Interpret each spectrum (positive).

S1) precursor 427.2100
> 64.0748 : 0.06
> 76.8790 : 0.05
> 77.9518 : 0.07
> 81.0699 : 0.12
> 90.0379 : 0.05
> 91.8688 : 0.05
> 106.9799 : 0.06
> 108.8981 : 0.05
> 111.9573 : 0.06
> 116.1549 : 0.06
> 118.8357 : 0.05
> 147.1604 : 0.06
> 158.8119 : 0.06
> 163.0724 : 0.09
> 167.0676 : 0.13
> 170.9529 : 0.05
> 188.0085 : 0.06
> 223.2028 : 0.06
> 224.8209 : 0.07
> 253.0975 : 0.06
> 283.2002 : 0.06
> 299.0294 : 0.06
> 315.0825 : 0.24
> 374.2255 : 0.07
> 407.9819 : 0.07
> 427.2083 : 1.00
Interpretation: Low-mass fragments fit 147.1604 C6H19N4+, 81.0699 C6H9+. tR 9.9 min.

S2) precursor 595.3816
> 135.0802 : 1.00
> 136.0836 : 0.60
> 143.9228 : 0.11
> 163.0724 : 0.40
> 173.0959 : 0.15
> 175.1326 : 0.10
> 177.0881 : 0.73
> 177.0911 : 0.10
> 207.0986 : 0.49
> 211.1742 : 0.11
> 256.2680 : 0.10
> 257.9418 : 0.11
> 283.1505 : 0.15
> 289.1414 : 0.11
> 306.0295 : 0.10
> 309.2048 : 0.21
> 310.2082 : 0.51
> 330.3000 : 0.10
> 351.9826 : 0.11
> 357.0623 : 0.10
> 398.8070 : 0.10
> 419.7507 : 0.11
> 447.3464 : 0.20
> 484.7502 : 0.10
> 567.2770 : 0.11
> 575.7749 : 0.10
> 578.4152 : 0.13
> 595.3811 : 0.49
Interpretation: Unknown. tR 9.7 min.

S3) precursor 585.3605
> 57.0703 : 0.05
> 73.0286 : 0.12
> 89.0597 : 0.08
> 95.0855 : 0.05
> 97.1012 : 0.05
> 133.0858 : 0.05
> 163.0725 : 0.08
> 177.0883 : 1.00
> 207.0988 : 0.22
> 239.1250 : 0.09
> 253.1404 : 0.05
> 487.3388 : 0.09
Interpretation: Low-mass fragments fit 89.0597 C4H9O2+, 73.0286 C3H5O2+, 57.0703 C4H9+. tR 10.1 min.

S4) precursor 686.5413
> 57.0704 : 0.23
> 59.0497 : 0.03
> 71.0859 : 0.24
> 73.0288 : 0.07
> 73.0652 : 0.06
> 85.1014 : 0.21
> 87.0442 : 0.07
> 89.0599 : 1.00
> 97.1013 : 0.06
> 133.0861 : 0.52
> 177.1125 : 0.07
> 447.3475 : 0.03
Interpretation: Tentatively CCCCCCCCCCCCCCCOCCOCCOCCOCCOCCOCCOCCOCCOCCOCCO or a related isomer (C35H72O11, [M+NH4]+). Estimated probability 0.52. tR 10.5 min.
Chance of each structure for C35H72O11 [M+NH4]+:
CCCCCCCCCCCCCCCOCCOCCOCCOCCOCCOCCOCCOCCOCCOCCO 40%
other 60%

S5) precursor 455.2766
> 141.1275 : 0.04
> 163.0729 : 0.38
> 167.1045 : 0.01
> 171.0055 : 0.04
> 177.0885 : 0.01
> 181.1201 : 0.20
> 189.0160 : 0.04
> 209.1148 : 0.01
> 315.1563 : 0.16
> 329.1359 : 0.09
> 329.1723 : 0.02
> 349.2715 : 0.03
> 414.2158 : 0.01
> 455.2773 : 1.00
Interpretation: C26H40NaO5+; most likely C26H40O5 as [M+Na]+. No structure assigned. A better scan would help confirm this. Estimated probability 0.71. tR 10.4 min.

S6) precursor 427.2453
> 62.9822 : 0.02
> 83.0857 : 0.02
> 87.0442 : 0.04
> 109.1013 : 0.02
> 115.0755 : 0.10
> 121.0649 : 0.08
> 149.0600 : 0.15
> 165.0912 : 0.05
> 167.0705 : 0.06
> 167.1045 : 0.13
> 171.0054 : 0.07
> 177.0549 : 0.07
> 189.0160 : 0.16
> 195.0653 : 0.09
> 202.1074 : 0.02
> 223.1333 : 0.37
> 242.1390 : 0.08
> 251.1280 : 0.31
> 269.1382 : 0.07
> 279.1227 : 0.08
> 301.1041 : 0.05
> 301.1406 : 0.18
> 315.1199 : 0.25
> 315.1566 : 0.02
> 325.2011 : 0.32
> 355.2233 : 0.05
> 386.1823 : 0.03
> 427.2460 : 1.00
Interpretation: C24H36NaO5+; most likely C24H36O5 as [M+Na]+. No structure assigned. A better scan would help confirm this. Estimated probability 0.76. tR 10.4 min.
Chance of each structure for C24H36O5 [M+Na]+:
2-O-octanoyl 1-O-octyl benzene-1,2-dicarboxylate, CCCCCCCCOC(=O)c1ccccc1C(=O)OC(=O)CCCCCCC 8%
CCCCC(CC)COC(=O)c1ccccc1C(=O)OCC(CC)CCC(C)=O (in silico) 4%
other 88%

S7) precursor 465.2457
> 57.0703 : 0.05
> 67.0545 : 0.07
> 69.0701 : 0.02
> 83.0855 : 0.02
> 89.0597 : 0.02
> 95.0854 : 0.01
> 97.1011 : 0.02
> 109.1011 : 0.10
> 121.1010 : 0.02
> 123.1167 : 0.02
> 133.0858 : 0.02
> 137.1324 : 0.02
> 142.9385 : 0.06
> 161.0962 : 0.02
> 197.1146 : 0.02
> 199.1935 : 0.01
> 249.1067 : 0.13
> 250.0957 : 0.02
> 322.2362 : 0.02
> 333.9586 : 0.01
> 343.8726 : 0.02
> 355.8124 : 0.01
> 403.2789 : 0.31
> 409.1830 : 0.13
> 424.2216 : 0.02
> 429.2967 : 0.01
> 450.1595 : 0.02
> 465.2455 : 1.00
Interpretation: Losses from the precursor: C4H8 to 409.1830. Low-mass fragments fit 109.1011 C8H13+, 83.0855 C6H11+, 69.0701 C5H9+, 67.0545 C5H7+, 57.0703 C4H9+. tR 9.8 min.

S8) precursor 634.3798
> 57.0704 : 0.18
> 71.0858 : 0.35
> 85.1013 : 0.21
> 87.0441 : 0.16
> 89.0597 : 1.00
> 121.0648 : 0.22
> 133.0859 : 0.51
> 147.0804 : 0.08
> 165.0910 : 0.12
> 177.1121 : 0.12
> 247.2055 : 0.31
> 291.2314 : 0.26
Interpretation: Best ion formula, uncertain: C31H56NO12+. Estimated probability 0.58. tR 9.6 min.

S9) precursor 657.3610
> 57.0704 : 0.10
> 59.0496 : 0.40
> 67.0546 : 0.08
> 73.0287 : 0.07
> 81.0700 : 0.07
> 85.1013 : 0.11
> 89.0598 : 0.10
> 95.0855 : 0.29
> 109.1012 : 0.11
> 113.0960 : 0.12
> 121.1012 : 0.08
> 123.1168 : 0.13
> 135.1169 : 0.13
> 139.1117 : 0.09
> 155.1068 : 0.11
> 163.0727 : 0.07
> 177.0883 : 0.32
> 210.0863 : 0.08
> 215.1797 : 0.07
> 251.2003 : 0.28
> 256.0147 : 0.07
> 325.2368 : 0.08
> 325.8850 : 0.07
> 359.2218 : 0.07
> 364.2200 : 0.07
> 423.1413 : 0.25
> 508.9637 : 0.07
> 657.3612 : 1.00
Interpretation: Best ion formula, uncertain: C35H54NaO10+. A better scan would help confirm this. Estimated probability 0.68. tR 10.2 min.

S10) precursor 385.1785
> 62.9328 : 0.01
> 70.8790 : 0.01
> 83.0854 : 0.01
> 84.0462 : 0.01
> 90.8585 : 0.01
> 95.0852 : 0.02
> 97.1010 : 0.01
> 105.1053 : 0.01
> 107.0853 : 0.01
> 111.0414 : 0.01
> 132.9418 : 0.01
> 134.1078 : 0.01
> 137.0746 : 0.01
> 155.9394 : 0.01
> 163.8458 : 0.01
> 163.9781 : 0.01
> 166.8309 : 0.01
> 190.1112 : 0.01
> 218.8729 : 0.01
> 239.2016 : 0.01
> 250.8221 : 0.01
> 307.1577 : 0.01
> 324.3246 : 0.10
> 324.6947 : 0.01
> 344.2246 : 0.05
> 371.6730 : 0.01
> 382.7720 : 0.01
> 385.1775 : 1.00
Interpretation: Low-mass fragments fit 107.0853 C8H11+, 97.1010 C7H13+, 95.0852 C7H11+, 83.0854 C6H11+. tR 9.8 min.

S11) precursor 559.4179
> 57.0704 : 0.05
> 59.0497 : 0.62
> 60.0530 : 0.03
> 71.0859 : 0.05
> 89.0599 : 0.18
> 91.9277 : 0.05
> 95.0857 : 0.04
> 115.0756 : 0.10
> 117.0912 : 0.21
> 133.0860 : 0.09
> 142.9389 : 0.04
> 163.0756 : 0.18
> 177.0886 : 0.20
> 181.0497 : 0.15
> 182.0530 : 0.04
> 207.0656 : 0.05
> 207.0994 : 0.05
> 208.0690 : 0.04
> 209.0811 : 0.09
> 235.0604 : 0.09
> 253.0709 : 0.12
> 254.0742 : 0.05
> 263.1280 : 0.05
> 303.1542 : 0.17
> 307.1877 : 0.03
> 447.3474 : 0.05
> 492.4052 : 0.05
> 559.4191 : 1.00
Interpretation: Low-mass fragments fit 133.0860 C6H13O3+, 117.0912 C6H13O2+, 115.0756 C6H11O2+, 89.0599 C4H9O2+, 59.0497 C3H7O+. Often a marker: 89.0599 (polyethylene glycol unit); isomers are possible. tR 10.5 min.

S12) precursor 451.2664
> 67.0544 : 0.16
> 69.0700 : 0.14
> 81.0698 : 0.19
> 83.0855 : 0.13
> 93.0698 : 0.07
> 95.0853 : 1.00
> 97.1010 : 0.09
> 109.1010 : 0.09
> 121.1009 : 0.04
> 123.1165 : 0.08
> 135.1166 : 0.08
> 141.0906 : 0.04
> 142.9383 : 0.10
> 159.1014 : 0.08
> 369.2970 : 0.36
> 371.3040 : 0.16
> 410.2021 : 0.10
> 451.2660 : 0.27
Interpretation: Low-mass fragments fit 95.0853 C7H11+, 83.0855 C6H11+, 81.0698 C6H9+, 69.0700 C5H9+, 67.0544 C5H7+. tR 9.9 min.

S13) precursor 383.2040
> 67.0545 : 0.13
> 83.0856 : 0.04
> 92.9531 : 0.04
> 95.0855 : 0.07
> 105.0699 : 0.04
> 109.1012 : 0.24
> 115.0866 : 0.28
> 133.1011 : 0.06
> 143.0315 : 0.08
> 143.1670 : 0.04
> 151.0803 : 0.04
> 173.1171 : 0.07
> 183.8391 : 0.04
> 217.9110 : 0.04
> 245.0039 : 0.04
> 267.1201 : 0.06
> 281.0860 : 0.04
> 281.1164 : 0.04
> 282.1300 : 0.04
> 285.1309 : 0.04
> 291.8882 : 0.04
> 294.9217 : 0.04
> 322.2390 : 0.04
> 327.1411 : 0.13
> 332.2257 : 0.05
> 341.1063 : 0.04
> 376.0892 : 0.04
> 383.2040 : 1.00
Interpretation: Losses from the precursor: C4H8 to 327.1411. Best ion formula, uncertain: C18H32NaO7+. Estimated probability 0.80. tR 9.6 min.

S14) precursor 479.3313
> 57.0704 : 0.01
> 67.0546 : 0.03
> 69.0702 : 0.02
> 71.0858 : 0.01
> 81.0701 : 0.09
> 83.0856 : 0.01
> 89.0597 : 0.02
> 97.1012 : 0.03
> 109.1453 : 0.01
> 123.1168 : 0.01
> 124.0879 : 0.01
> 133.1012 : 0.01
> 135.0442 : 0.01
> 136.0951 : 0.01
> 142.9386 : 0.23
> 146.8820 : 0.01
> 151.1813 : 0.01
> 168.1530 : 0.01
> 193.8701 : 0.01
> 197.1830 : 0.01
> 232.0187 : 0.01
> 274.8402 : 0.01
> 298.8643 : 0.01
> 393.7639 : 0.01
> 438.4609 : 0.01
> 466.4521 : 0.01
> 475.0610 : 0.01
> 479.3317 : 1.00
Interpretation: Low-mass fragments fit 97.1012 C7H13+, 89.0597 C4H9O2+, 81.0701 C6H9+, 69.0702 C5H9+, 67.0546 C5H7+. tR 10.2 min.

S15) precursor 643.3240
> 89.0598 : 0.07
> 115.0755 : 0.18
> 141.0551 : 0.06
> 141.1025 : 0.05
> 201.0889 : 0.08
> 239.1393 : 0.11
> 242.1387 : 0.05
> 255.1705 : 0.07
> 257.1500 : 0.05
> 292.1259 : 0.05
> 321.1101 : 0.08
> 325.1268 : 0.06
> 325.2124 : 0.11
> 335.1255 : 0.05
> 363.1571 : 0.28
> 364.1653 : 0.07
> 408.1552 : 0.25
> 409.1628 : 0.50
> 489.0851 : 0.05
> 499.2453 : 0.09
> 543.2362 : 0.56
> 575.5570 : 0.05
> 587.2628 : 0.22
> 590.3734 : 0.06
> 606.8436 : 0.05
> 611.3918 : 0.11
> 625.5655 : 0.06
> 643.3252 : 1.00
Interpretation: Losses from the precursor: C4H8 to 587.2628. Low-mass fragments fit 141.1025 C7H13N2O+, 141.0551 C7H9O3+, 115.0755 C6H11O2+, 89.0598 C4H9O2+. tR 10.5 min.

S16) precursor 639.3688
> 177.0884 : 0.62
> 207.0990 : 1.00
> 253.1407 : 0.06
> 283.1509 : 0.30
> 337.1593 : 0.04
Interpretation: Candidate ion formulas, none certain: C32H56NaO11+ (score 0.21, explains 100%). tR 10.1 min.

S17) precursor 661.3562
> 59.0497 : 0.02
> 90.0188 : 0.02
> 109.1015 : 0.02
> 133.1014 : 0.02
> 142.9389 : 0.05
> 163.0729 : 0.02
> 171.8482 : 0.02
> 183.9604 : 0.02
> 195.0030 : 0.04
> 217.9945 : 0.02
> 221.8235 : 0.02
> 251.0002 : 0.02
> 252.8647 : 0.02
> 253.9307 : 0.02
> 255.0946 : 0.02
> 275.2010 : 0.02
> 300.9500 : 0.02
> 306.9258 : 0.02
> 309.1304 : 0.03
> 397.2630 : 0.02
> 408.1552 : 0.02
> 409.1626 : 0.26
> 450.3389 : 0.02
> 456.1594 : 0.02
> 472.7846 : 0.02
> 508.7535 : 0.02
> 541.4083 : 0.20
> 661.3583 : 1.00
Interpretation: Low-mass fragments fit 133.1014 C10H13+, 109.1015 C8H13+, 59.0497 C3H7O+. tR 10.4 min.

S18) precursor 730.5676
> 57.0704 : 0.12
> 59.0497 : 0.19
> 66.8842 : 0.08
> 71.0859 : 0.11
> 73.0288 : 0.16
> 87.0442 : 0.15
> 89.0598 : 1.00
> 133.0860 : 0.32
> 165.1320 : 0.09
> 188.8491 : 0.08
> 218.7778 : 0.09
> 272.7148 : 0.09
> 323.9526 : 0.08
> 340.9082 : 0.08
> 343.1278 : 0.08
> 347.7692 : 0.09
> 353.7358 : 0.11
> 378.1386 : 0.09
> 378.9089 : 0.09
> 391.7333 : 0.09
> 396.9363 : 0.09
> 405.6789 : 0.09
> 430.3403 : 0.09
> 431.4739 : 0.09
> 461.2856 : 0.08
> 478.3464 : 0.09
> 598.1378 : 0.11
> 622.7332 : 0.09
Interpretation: C37H80NO12+; most likely C37H76O12 as [M+NH4]+. No structure assigned. Estimated probability 0.73. tR 10.5 min.

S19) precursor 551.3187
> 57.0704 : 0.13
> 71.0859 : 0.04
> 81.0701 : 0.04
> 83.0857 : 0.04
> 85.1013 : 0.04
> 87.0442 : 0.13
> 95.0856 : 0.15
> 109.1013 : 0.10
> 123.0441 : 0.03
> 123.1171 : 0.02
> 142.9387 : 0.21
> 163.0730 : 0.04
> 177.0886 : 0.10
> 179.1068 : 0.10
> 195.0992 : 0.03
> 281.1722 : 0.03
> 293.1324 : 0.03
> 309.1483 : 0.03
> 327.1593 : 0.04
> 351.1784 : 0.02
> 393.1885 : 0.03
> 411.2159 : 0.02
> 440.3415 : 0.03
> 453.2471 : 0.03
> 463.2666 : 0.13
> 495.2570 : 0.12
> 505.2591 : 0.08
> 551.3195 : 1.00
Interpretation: Losses from the precursor: C4H8 to 495.2570. Best ion formula, uncertain: C28H48NaO9+. Estimated probability 0.65. tR 10.4 min.

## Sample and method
Organism: Methylobacter tundripaludum
Instrument: Q-Exactive
Preparation in this study: Q-Exactive LC-MS/MS with collision energy 15 or stepped; HPLC fractions of extract re-analysed.
Sample: treatment: 15N-labelled nitrogen source; genotype: wild type
Dataset: Methylobacter Natural Product Discovery
Tags: Natural Products, Mass spectrometry, MS/MS, Discovery
